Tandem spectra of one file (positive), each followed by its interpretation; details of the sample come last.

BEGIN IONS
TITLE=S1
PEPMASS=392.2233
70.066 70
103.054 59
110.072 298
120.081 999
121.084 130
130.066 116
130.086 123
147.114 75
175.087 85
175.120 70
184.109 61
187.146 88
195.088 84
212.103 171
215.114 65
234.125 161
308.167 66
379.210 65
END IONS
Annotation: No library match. No formula scored well. Small ions: 120.081 C8H10N+, 103.054 C8H7+, 70.066 C4H8N+. Commonly read as 120.081 (phenylalanine immonium), though other structures fit. Eluted at 229 s.

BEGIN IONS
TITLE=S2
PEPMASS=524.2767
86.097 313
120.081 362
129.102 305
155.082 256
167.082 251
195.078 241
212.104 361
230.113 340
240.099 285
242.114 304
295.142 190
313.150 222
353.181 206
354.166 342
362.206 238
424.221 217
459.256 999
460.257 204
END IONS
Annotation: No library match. No formula scored well. Small ions: 167.082 C8H11N2O2+, 155.082 C7H11N2O2+, 129.102 C6H13N2O+, 120.081 C8H10N+, 86.097 C5H12N+. Commonly read as 120.081 (phenylalanine immonium), 86.097 (leucine or isoleucine immonium), though other structures fit. Eluted at 217 s.

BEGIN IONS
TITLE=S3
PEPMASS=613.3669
70.065 40 C4H8N+
86.097 65 C5H12N+
115.087 56 C5H11N2O+
129.102 32 C6H13N2O+
136.076 36 C8H10NO+
158.097 37 C11H12N+
173.093 63 C7H13N2O3+
175.119 180 C6H15N4O2+
187.147 57
207.064 90 C9H9N3O3+•
213.127 31 C13H15N3+•
215.136 89
271.176 103 C10H21N7O2+•
288.200 30
308.160 32
326.172 56 C15H24N3O5+
372.223 40
613.369 999 C27H49N8O8+ (precursor)
END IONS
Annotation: Ion C27H49N8O8+, likely [M+H]+ of C27H48N8O8; structure open. Eluted at 225 s.

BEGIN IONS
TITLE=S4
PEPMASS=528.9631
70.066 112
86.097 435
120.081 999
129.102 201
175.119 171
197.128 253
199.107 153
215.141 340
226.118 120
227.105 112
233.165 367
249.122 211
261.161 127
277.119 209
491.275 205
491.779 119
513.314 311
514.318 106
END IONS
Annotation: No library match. No formula scored well. Small ions: 129.102 C6H13N2O+, 120.081 C8H10N+, 86.097 C5H12N+. Commonly read as 120.081 (phenylalanine immonium), 86.097 (leucine or isoleucine immonium), though other structures fit. Eluted at 227 s.

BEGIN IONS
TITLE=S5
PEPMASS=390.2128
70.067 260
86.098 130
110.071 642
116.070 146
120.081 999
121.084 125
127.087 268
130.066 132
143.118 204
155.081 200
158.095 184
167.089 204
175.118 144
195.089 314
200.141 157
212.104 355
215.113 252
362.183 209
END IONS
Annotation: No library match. No formula scored well. Small ions: 143.118 C7H15N2O+, 130.066 C9H8N+, 127.087 C6H11N2O+, 120.081 C8H10N+, 116.070 C5H10NO2+, 110.071 C5H8N3+. Commonly read as 120.081 (phenylalanine immonium), 110.071 (histidine immonium), though other structures fit. Eluted at 230 s.

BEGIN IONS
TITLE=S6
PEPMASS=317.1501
96.081 372 C6H10N+
106.066 91 C7H8N+
108.083 36
124.076 999 C7H10NO+ (C10H11NO3 lost)
125.080 82
146.058 38
146.096 78 C10H12N+ (C7H9NO4 lost)
148.074 34
150.092 49 C9H12NO+ (C8H9NO3 lost)
152.072 53
159.094 85
160.075 72
184.086 61
202.084 37
258.086 41
271.141 32
289.155 146 C16H21N2O3+ (CO lost)
315.106 52
END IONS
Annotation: Ion C17H21N2O4+, likely [M+H]+ of C17H20N2O4; structure open. Class: Carboxylic acids and derivatives. Eluted at 240 s.

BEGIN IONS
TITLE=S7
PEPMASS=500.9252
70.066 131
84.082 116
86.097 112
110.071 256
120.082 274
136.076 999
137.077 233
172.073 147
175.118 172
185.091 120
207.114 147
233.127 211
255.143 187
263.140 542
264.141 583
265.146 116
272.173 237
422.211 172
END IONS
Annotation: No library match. No formula scored well. Small ions: 136.076 C8H10NO+, 120.082 C8H10N+, 86.097 C5H12N+. Commonly read as 136.076 (tyrosine immonium), 120.082 (phenylalanine immonium), though other structures fit. Eluted at 229 s.

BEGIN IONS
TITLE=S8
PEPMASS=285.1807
70.066 55 C4H8N+
81.072 103
83.055 51
86.100 64
98.096 247 C6H12N+ (C8H13NO4 lost)
108.077 130
126.091 999 C7H12NO+ (C7H13NO3 lost)
END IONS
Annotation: Ion C14H25N2O4+, likely [M+H]+ of C14H24N2O4; structure open. Class: Carboxylic acids and derivatives. Eluted at 240 s.

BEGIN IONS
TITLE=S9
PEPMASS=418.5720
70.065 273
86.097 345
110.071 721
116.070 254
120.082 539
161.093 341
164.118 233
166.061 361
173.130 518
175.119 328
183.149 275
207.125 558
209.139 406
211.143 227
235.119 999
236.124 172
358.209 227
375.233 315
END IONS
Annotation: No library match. No formula scored well. Small ions: 166.061 C7H8N3O2+, 164.118 C9H14N3+, 161.093 C6H13N2O3+, 120.082 C8H10N+, 116.070 C5H10NO2+, 110.071 C5H8N3+, 86.097 C5H12N+. Commonly read as 120.082 (phenylalanine immonium), 110.071 (histidine immonium), 86.097 (leucine or isoleucine immonium), though other structures fit. Eluted at 238 s.

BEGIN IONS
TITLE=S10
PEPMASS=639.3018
120.080 30
189.025 32
225.045 32
229.154 30
339.091 103 C22H13NO3+•
345.145 999 C18H21N2O5+
346.152 243 C18H22N2O5+•
347.146 32
411.227 31
415.236 34
429.231 36
447.245 28
448.244 25
465.248 61
470.235 90 C30H32NO4+ (C3H11N3O5 lost)
514.217 41
539.081 26
639.297 89 C33H43N4O9+ (precursor)
END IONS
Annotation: Ion C33H43N4O9+, likely [M+H]+ of C33H42N4O9; structure open. This scan alone may not settle the call. Eluted at 268 s.

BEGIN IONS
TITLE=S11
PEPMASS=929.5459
86.096 65 C5H12N+
115.089 40
185.165 54 C10H21N2O+
213.160 220 C11H21N2O2+
214.168 42 C9H20N5O+
226.120 271 C10H16N3O3+
280.128 41 C9H14N9O2+
326.242 249
327.245 99
340.165 110
341.163 44
408.184 42
425.311 135
488.211 141
505.242 999
506.240 232
604.306 155 C23H42N9O10+
929.542 157 C45H73N10O11+ (precursor)
END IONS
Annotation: Ion C45H73N10O11+, likely [M+H]+ of C45H72N10O11; structure open. Eluted at 259 s.

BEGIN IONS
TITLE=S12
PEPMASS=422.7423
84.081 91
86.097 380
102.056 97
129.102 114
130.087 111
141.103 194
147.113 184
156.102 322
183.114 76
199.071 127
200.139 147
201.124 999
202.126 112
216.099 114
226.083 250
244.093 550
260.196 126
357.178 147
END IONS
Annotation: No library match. No formula scored well. Small ions: 156.102 C8H14NO2+, 147.113 C6H15N2O2+, 141.103 C7H13N2O+, 130.087 C6H12NO2+, 102.056 C4H8NO2+, 86.097 C5H12N+, 84.081 C5H10N+. Commonly read as 86.097 (leucine or isoleucine immonium), though other structures fit. Eluted at 228 s.

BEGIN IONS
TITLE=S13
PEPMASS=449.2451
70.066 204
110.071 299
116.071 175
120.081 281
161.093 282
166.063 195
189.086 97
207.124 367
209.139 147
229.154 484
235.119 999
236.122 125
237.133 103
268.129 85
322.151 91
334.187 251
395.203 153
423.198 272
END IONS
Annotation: Probably not a sample metabolite as such: magnesium adduct ion, MgC17H37N4O8+. Eluted at 242 s.

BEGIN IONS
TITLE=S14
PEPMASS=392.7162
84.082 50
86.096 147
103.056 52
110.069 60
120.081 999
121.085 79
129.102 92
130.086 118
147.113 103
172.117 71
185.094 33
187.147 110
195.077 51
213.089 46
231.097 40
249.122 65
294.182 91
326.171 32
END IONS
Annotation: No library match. No formula scored well. Small ions: 147.113 C6H15N2O2+, 130.086 C6H12NO2+, 129.102 C6H13N2O+, 120.081 C8H10N+, 86.096 C5H12N+. Commonly read as 120.081 (phenylalanine immonium), though other structures fit. Eluted at 232 s.

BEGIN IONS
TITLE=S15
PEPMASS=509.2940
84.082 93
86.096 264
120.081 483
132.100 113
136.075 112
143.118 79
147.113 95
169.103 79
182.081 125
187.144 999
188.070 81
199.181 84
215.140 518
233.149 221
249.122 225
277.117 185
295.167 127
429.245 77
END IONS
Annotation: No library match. No formula scored well. Small ions: 147.113 C6H15N2O2+, 143.118 C7H15N2O+, 120.081 C8H10N+, 86.096 C5H12N+. Commonly read as 120.081 (phenylalanine immonium), 86.096 (leucine or isoleucine immonium), though other structures fit. Eluted at 222 s.

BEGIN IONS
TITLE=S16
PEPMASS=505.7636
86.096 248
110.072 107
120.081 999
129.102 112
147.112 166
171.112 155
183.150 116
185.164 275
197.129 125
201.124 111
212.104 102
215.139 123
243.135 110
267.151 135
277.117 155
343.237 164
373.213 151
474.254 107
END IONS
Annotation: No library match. No formula scored well. Small ions: 120.081 C8H10N+, 86.096 C5H12N+. Commonly read as 120.081 (phenylalanine immonium), 86.096 (leucine or isoleucine immonium), though other structures fit. Eluted at 232 s.

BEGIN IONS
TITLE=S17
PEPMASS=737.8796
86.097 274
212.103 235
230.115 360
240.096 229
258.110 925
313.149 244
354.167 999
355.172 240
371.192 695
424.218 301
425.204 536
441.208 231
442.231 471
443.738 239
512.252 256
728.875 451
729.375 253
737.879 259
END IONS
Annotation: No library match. No formula scored well. Small ions: 86.097 C5H12N+. Commonly read as 86.097 (leucine or isoleucine immonium), though other structures fit. Eluted at 225 s.

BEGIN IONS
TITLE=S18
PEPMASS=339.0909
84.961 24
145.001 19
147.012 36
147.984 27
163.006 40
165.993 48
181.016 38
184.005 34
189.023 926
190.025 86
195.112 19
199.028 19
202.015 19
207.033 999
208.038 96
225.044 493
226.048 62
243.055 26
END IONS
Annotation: Likely siloxane background ion. Eluted at 269 s.

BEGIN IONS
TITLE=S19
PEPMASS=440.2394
84.082 142
86.097 210 C5H12N+
120.081 999 C8H10N+
121.084 182
129.102 162 C6H13N2O+
166.085 271
184.108 132 C8H14N3O2+
208.109 274 C10H14N3O2+
209.093 215 C10H13N2O3+
217.133 216
225.136 147
226.123 169 C15H16NO+
243.148 174
305.125 106
322.153 124 C16H22N2O5+•
340.161 300
357.186 247
437.222 112
END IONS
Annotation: Tentative composition C21H34N3O7+. Another ion of the same compound would help confirm this. Eluted at 251 s.

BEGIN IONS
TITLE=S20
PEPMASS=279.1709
84.080 20
84.960 15
86.097 324 C5H12N+ (C10H11NO3 lost)
103.054 103 C8H7+ (C7H16N2O3 lost)
107.051 21
110.070 21
120.081 999 C8H10N+ (C7H13NO3 lost)
121.084 64
129.067 17
131.050 28
146.058 16
146.096 20
149.059 28
156.084 19
159.035 18
166.088 82 C9H12NO2+ (C6H11NO lost)
167.091 16
234.150 16
END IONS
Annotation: Tentatively H-Phe-Leu-OH, CC(C)CC(NC(=O)C(N)Cc1ccccc1)C(=O)O or a related isomer (C15H22N2O3, [M+H]+). Class: Carboxylic acids and derivatives. Eluted at 220 s.

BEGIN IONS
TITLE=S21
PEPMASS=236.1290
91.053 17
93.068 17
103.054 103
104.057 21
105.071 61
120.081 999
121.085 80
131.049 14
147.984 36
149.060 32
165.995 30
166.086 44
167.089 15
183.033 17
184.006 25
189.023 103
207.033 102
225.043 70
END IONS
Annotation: Probably not a sample metabolite as such: calcium adduct ion, CaC8H21N4Na+. This scan alone may not settle the call. Eluted at 268 s.

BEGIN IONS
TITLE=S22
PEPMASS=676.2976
89.060 117
120.081 969 C8H10N+
129.101 135
133.087 235
166.085 195
177.116 114 C11H15NO+•
207.115 999
235.107 380 C12H15N2O3+
249.125 676 C13H17N2O3+
277.120 630 C14H17N2O4+
313.158 272
346.139 428 C14H22N2O8+•
347.141 148
364.152 293 C17H22N3O6+
365.153 159
437.238 180
493.211 123
674.357 677
END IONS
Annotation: Tentative composition C35H42N5O9+. This scan alone may not settle the call. Eluted at 263 s.

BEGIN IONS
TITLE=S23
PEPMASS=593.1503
70.066 44
120.083 97
129.099 63
136.078 73
137.060 231 C8H9O2+
151.039 108 C8H7O3+
164.048 56
179.070 239 C10H11O3+
181.050 999 C9H9O4+
182.055 131
187.107 43
207.063 44
215.137 68
229.077 38
253.197 38
327.138 40
375.225 39
422.198 38
END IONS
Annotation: Tentative composition C27H29O15+. Another ion of the same compound would help confirm this. Eluted at 254 s.

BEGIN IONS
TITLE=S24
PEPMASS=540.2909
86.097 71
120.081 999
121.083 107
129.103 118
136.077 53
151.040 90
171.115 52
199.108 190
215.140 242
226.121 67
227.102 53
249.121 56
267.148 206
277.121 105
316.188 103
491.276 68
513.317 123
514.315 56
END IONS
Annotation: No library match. No formula scored well. Small ions: 129.103 C6H13N2O+, 120.081 C8H10N+, 86.097 C5H12N+. Commonly read as 120.081 (phenylalanine immonium), though other structures fit. Eluted at 230 s.

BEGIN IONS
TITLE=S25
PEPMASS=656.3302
86.097 218 C5H12N+
89.061 206
120.081 557 C8H10N+
133.088 231
183.149 183 C10H19N2O+
185.129 167 C9H17N2O2+
187.145 511 C9H19N2O2+
215.140 308 C10H19N2O3+
249.123 640 C11H15N5O2+•
277.121 999 C17H15N3O+•
278.121 179
360.155 613 C15H24N2O8+•
378.166 679 C18H24N3O6+
437.237 239
473.237 172 C21H35N3O9+•
525.277 170
652.845 686
653.339 339
END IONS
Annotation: Tentative composition C33H46N5O9+. Eluted at 262 s.
Ranked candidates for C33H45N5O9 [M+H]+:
  CCC(C)C(NC(=O)C(CCO)NC(=O)C(Cc1ccccc1)NC(=O)CCC(N)C(=O)O)C(=O)NC(Cc1ccccc1)C(=O)O (in silico): 0.09
  CC(C)CC(NC(=O)C(NC(=O)C(Cc1ccccc1)NC(=O)CCC(N)C(=O)O)C(C)O)C(=O)NC(Cc1ccccc1)C(=O)O (in silico): 0.03
  not listed: 0.88

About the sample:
Organism: Acinonyx jubatus
Mass spectrometer: maXis
Preparation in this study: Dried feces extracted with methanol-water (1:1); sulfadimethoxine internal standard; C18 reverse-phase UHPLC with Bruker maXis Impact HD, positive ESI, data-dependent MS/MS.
Sample metadata: health: unhealthy; method: C18 positive ESI maXis; material: feces; time: Day 14
Dataset: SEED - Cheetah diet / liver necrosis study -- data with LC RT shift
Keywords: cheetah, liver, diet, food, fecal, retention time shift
